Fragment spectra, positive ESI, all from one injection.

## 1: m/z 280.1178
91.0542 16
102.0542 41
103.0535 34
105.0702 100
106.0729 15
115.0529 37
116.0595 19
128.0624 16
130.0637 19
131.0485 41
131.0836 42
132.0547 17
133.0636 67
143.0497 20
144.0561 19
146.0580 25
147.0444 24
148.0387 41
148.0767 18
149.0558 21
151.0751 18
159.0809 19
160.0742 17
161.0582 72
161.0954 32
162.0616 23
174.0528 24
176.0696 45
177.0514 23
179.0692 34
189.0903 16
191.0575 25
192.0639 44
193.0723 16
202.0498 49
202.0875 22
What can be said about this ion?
Ion C14H18NO5+, likely [M+H]+ of C14H17NO5; structure open. It comes off at 1.6 min.
Assigned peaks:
  91.0542 = C7H7+
  102.0542 = C4H8NO2+
  103.0535 = C8H7+
  105.0702 = C8H9+
  115.0529 = C9H7+
  130.0637 = C9H8N+
  131.0485 = C9H7O+
  133.0636 = C9H9O+
  143.0497 = C10H7O+
  147.0444 = C9H7O2+
  148.0387 = C8H6NO2+
  148.0767 = C9H10NO+
  151.0751 = C9H11O2+
  159.0809 = C11H11O+
  160.0742 = C10H10NO+
  161.0582 = C10H9O2+
  161.0954 = C11H13O+
  176.0696 = C10H10NO2+
  179.0692 = C10H11O3+
  189.0903 = C12H13O2+ (loss of C2H5NO3)
  192.0639 = C10H10NO3+ (loss of C4H8O2)
  202.0498 = C11H8NO3+ (loss of C3H10O2)
  202.0875 = C12H12NO2+ (loss of C2H6O3)

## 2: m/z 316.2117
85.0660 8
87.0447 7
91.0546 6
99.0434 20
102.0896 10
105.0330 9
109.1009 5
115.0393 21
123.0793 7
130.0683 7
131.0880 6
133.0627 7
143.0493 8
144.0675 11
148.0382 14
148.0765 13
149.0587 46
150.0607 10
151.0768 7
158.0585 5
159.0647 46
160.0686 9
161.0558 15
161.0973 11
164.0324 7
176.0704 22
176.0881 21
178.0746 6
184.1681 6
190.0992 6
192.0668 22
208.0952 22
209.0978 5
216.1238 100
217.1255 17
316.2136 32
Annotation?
Tentative composition C16H30NO5+. It comes off at 1.6 min.
Assigned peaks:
  87.0447 = C4H7O2+
  91.0546 = C7H7+
  99.0434 = C5H7O2+
  105.0330 = C7H5O+
  109.1009 = C8H13+
  115.0393 = C5H7O3+
  143.0493 = C10H7O+
  148.0382 = C8H6NO2+
  148.0765 = C9H10NO+
  149.0587 = C9H9O2+
  158.0585 = C10H8NO+
  159.0647 = C7H11O4+
  184.1681 = C11H22NO+
  216.1238 = C10H18NO4+
  316.2136 = C16H30NO5+ precursor
Structure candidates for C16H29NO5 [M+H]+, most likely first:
  COC(=O)CCC(=O)OCCN1C(C)(C)CC(O)CC1(C)C (14%)
  C=C(CC(=O)OC)OOCCN1C(C)(C)CC(O)CC1(C)C (6%)
  COC(=O)CCC(=O)OCCN1C(C)(C)CCC(O)C1(C)C (5%)
  not listed (75%)

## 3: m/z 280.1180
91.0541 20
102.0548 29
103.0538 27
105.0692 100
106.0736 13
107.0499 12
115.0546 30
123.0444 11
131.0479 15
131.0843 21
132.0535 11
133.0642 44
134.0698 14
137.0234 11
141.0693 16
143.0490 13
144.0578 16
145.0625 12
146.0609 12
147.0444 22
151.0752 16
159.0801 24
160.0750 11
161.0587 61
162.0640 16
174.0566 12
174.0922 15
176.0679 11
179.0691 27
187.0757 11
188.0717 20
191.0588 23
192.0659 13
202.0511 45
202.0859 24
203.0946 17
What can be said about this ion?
Ion C14H18NO5+, likely [M+H]+ of C14H17NO5; structure open. It comes off at 2.2 min.
Assigned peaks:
  91.0541 = C7H7+
  102.0548 = C4H8NO2+
  103.0538 = C8H7+
  105.0692 = C8H9+
  107.0499 = C7H7O+
  115.0546 = C9H7+
  131.0479 = C9H7O+
  131.0843 = C10H11+
  133.0642 = C9H9O+
  137.0234 = C7H5O3+
  141.0693 = C11H9+
  143.0490 = C10H7O+
  146.0609 = C9H8NO+
  147.0444 = C9H7O2+
  151.0752 = C9H11O2+
  159.0801 = C11H11O+
  160.0750 = C10H10NO+
  161.0587 = C10H9O2+
  174.0922 = C11H12NO+
  179.0691 = C10H11O3+
  187.0757 = C12H11O2+ (loss of C2H7NO3)
  188.0717 = C11H10NO2+ (loss of C3H8O3)
  192.0659 = C10H10NO3+ (loss of C4H8O2)
  202.0511 = C11H8NO3+ (loss of C3H10O2)
  202.0859 = C12H12NO2+ (loss of C2H6O3)

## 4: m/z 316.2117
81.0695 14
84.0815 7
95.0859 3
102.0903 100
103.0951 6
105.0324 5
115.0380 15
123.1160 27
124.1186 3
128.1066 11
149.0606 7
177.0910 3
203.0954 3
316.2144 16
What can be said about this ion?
Ion C16H30NO5+, likely [M+H]+ of C16H29NO5; structure open. Likely class: Fatty Acyls. It comes off at 2.3 min.
Assigned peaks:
  81.0695 = C6H9+
  84.0815 = C5H10N+
  102.0903 = C5H12NO+
  105.0324 = C7H5O+
  115.0380 = C5H7O3+
  123.1160 = C9H15+
  128.1066 = C7H14NO+
  149.0606 = C9H9O2+
  316.2144 = C16H30NO5+ precursor
Structure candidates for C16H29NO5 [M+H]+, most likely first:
  COC(=O)CCC(=O)OCCN1C(C)(C)CC(O)CC1(C)C (11%)
  CC1(C)CC(OC(=O)CCCC(=O)O)CC(C)(C)N1CCO (in silico) (3%)
  COC(=O)CCC(=O)OC1CC(C)(C)N(CCO)C(C)(C)C1 (in silico) (3%)
  not listed (83%)

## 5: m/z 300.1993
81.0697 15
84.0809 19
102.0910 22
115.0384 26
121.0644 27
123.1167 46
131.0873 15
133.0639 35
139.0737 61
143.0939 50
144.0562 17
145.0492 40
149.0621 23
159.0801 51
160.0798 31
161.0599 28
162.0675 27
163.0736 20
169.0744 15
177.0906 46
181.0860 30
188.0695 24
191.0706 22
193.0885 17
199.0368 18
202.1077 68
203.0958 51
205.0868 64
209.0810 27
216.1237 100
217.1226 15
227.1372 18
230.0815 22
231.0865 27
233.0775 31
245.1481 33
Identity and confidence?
Small ions: 123.1167 C9H15+, 84.0809 C5H10N+, 81.0697 C6H9+. Commonly read as 84.0809 (lysine or pipecolate immonium), though other structures fit. No confident formula. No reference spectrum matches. It comes off at 2.6 min.

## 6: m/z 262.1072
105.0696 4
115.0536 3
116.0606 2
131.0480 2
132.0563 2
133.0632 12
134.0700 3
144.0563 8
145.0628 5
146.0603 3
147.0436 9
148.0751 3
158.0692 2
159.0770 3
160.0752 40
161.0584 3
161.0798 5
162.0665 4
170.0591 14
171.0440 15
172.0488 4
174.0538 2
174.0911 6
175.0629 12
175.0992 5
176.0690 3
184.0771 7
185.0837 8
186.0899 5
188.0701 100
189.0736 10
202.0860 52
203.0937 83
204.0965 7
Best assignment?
Tentative composition C14H16NO4+. It comes off at 2.7 min.
Assigned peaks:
  105.0696 = C8H9+
  133.0632 = C9H9O+
  147.0436 = C9H7O2+
  160.0752 = C10H10NO+
  170.0591 = C11H8NO+ (loss of C3H8O3)
  171.0440 = C11H7O2+ (loss of C3H9NO2)
  174.0911 = C11H12NO+ (loss of C3H4O3)
  186.0899 = C12H12NO+ (loss of C2H4O3)
  188.0701 = C11H10NO2+ (loss of C3H6O2)
  202.0860 = C12H12NO2+ (loss of C2H4O2)

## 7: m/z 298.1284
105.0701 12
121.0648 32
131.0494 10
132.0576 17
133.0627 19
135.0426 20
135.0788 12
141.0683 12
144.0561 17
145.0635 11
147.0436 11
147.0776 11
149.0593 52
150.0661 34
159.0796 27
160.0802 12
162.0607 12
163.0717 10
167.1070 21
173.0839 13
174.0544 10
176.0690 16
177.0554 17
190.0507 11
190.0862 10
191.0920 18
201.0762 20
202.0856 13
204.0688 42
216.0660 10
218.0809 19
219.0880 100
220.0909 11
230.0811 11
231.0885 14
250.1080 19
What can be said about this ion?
Tentative composition C14H20NO6+. It comes off at 2.9 min.
Assigned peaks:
  105.0701 = C8H9+
  121.0648 = C8H9O+
  131.0494 = C9H7O+
  135.0426 = C8H7O2+
  135.0788 = C9H11O+
  141.0683 = C11H9+
  145.0635 = C10H9O+
  147.0436 = C9H7O2+
  149.0593 = C9H9O2+
  159.0796 = C11H11O+
  167.1070 = C10H15O2+
  176.0690 = C10H10NO2+
  177.0554 = C10H9O3+
  190.0862 = C11H12NO2+
  191.0920 = C8H15O5+
  201.0762 = C9H13O5+ (loss of C5H7NO)
  202.0856 = C12H12NO2+ (loss of C2H8O4)
  216.0660 = C12H10NO3+ (loss of C2H10O3)
  218.0809 = C12H12NO3+ (loss of C2H8O3)
  230.0811 = C13H12NO3+ (loss of CH8O3)
  250.1080 = C13H16NO4+ (loss of CH4O2)
Structure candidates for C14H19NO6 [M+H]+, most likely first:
  Triticone E, CCC=C1C=CC(=O)C(O)C12C(=O)N(OC)C(C)(O)C2O (39%)
  not listed (61%)

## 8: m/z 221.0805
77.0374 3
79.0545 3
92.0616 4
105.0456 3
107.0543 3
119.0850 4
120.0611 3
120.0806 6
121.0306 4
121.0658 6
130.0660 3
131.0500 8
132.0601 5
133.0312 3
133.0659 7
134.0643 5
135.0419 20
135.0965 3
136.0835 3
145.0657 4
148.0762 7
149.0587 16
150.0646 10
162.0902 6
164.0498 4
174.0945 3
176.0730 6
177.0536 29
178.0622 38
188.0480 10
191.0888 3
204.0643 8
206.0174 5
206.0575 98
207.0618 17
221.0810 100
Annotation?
Ion C12H13O4+, likely [M+H]+ of C12H12O4; structure open. This scan alone may not settle the call. It comes off at 2.9 min.
Assigned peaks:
  119.0850 = C9H11+
  121.0658 = C8H9O+
  131.0500 = C9H7O+ (loss of C3H6O3)
  145.0657 = C10H9O+ (loss of C2H4O3)
  149.0587 = C9H9O2+ (loss of C3H4O2)
  177.0536 = C10H9O3+ (loss of C2H4O)
  221.0810 = C12H13O4+ precursor

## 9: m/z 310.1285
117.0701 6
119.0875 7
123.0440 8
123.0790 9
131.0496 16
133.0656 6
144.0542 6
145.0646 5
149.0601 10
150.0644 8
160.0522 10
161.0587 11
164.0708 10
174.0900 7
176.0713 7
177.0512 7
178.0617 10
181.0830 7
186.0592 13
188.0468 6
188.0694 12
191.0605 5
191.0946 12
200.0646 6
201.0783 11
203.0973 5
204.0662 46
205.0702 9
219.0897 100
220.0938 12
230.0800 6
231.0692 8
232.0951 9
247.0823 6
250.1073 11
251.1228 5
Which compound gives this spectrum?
Tentative composition C15H20NO6+. It comes off at 3.0 min.
Assigned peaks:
  117.0701 = C9H9+
  131.0496 = C9H7O+
  133.0656 = C9H9O+
  145.0646 = C10H9O+
  149.0601 = C9H9O2+
  161.0587 = C10H9O2+
  164.0708 = C9H10NO2+
  174.0900 = C11H12NO+
  176.0713 = C10H10NO2+
  188.0694 = C11H10NO2+
  204.0662 = C11H10NO3+
  230.0800 = C13H12NO3+ (loss of C2H8O3)
  232.0951 = C13H14NO3+ (loss of C2H6O3)
  250.1073 = C13H16NO4+ (loss of C2H4O2)

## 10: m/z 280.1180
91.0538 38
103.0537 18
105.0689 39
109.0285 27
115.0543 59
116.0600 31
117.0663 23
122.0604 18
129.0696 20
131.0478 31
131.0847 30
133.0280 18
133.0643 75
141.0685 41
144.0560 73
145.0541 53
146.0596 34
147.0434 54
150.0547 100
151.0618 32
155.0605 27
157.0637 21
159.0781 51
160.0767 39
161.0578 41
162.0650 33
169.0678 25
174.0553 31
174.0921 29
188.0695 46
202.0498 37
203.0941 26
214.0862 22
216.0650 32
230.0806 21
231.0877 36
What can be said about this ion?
Ion C14H18NO5+, likely [M+H]+ of C14H17NO5; structure open. It comes off at 3.0 min.
Assigned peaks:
  91.0538 = C7H7+
  103.0537 = C8H7+
  105.0689 = C8H9+
  109.0285 = C6H5O2+
  115.0543 = C9H7+
  122.0604 = C7H8NO+
  129.0696 = C10H9+
  131.0478 = C9H7O+
  131.0847 = C10H11+
  133.0280 = C8H5O2+
  133.0643 = C9H9O+
  141.0685 = C11H9+
  146.0596 = C9H8NO+
  147.0434 = C9H7O2+
  150.0547 = C8H8NO2+
  157.0637 = C11H9O+
  174.0553 = C10H8NO2+
  174.0921 = C11H12NO+
  188.0695 = C11H10NO2+ (loss of C3H8O3)
  202.0498 = C11H8NO3+ (loss of C3H10O2)
  214.0862 = C13H12NO2+ (loss of CH6O3)
  216.0650 = C12H10NO3+ (loss of C2H8O2)
  230.0806 = C13H12NO3+ (loss of CH6O2)
Structure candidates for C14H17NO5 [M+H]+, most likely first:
  C=C1C(O)C2(C(=O)N1OC)C(=CCC)C=CC(=O)C2O (25%)
  CCC=C1C=CC(=O)C(O)C12C(=O)N(OC)C1(C)OC21 (11%)
  not listed (64%)

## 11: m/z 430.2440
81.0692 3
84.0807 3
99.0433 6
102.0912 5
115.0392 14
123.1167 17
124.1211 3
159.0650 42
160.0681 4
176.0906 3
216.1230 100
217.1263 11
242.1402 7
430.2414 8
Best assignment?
Likely COC(=O)CCC(=O)OCCN1C(C)(C)CC(OC(=O)CCC(=O)OC)CC1(C)C (C21H35NO8, [M+H]+). It comes off at 3.0 min.
Assigned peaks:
  99.0433 = C5H7O2+
  102.0912 = C5H12NO+
  115.0392 = C5H7O3+
  123.1167 = C9H15+
  159.0650 = C7H11O4+
  216.1230 = C10H18NO4+
  430.2414 = C21H36NO8+ precursor
Structure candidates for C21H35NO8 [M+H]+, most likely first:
  COC(=O)CCC(=O)OCCN1C(C)(C)CC(OC(=O)CCC(=O)OC)CC1(C)C (78%)
  not listed (22%)

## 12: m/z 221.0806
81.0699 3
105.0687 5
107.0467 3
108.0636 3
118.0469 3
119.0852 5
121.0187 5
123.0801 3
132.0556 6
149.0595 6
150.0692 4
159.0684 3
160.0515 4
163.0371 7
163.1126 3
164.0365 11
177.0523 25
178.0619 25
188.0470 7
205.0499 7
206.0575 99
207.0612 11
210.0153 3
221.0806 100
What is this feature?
Likely Eugenitin, COc1cc2oc(C)cc(=O)c2c(O)c1C or a close isomer (C12H12O4, [M+H]+). It comes off at 3.4 min.
Assigned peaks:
  105.0687 = C8H9+
  119.0852 = C9H11+
  149.0595 = C9H9O2+ (loss of C3H4O2)
  205.0499 = C11H9O4+ (loss of CH4)
  221.0806 = C12H13O4+ precursor
Structure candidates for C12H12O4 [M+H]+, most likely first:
  Eugenitin, COc1cc2oc(C)cc(=O)c2c(O)c1C (30%)
  2,6-dimethyl-5-methoxyl-7-hydroxylchromone, COc1c(C)c(O)cc2oc(C)cc(=O)c12 (6%)
  Isoeugenitin, COc1cc(O)c2c(=O)cc(C)oc2c1C (4%)
  not listed (60%)

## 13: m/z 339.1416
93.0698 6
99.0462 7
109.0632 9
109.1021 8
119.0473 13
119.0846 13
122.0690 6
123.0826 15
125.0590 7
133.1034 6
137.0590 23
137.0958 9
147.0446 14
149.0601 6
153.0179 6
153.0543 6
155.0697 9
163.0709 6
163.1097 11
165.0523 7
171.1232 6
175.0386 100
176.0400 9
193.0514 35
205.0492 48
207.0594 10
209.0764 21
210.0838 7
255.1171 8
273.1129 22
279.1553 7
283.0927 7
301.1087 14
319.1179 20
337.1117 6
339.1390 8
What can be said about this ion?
Ion C17H23O7+, likely [M+H]+ of C17H22O7; structure open. This scan alone may not settle the call. It comes off at 3.7 min.
Assigned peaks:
  93.0698 = C7H9+
  109.0632 = C7H9O+
  109.1021 = C8H13+
  119.0846 = C9H11+
  125.0590 = C7H9O2+
  137.0590 = C8H9O2+
  137.0958 = C9H13O+
  147.0446 = C9H7O2+
  149.0601 = C9H9O2+
  153.0179 = C7H5O4+
  153.0543 = C8H9O3+
  155.0697 = C8H11O3+
  175.0386 = C10H7O3+
  205.0492 = C11H9O4+
  273.1129 = C16H17O4+ (loss of CH6O3)
  339.1390 = C17H23O7+ precursor

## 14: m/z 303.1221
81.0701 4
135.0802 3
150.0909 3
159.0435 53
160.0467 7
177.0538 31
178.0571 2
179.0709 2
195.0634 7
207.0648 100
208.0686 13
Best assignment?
Likely mycophenolic acid, COc1c(C)c2c(c(O)c1CC=C(C)CCC(=O)O)C(=O)OC2 (C17H20O6, [M+H-H2O]+). It comes off at 4.0 min.
Assigned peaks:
  159.0435 = C10H7O2+
  177.0538 = C10H9O3+
  195.0634 = C10H11O4+
  207.0648 = C11H11O4+ (loss of C6H8O)
Structure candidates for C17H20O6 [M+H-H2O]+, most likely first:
  mycophenolic acid, COc1c(C)c2c(c(O)c1CC=C(C)CCC(=O)O)C(=O)OC2 (87%)
  COc1c(C)c2c(c(O)c1CC=C(C)CCC(=O)O)CC(=O)O2 (3%)
  not listed (10%)

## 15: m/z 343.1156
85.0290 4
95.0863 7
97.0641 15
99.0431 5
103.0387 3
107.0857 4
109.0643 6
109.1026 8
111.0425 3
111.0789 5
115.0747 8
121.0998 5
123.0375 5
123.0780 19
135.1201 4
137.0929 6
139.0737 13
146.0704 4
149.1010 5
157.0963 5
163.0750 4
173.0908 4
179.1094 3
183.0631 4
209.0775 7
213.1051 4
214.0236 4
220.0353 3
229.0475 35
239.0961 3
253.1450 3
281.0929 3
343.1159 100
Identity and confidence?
Tentative composition C17H20NaO6+. It comes off at 4.0 min.
Assigned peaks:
  85.0290 = C4H5O2+
  95.0863 = C7H11+
  97.0641 = C6H9O+
  99.0431 = C5H7O2+
  103.0387 = C4H7O3+
  107.0857 = C8H11+
  109.0643 = C7H9O+
  115.0747 = C6H11O2+
  137.0929 = C7H14NaO+
  163.0750 = C10H11O2+
  183.0631 = C7H12NaO4+
  343.1159 = C17H20NaO6+ precursor
Structure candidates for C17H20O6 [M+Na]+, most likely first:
  mycophenolic acid, COc1c(C)c2c(c(O)c1CC=C(C)CCC(=O)O)C(=O)OC2 (11%)
  COc1c(C)c2c(c(O)c1CCC(C)=CCC(=O)O)C(=O)OC2 (4%)
  COC(=O)CCC=CCc1c(O)c2c(c(C)c1OC)COC2=O (3%)
  not listed (82%)

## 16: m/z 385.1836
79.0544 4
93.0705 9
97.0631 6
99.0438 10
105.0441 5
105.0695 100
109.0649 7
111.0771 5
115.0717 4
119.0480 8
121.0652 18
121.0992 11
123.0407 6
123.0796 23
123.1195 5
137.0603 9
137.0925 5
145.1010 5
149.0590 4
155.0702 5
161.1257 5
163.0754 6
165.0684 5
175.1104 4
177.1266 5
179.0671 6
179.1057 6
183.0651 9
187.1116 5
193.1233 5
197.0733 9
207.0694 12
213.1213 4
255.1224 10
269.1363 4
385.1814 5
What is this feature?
Small ions: 145.1010 C11H13+, 105.0695 C8H9+, 93.0705 C7H9+. Candidate ion formulas, none certain: C17H30NaO8+, score 0.14. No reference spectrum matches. It comes off at 4.2 min.

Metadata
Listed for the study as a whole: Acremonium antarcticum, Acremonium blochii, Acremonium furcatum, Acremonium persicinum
MS platform: impact HD
Preparation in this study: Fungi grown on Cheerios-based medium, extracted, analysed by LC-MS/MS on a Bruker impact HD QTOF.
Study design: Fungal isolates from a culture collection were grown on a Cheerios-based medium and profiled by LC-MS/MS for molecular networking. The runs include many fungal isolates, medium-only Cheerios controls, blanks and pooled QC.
Medium: Cheerios-based medium
Method: LC-MS/MS, Bruker impact HD
Dataset: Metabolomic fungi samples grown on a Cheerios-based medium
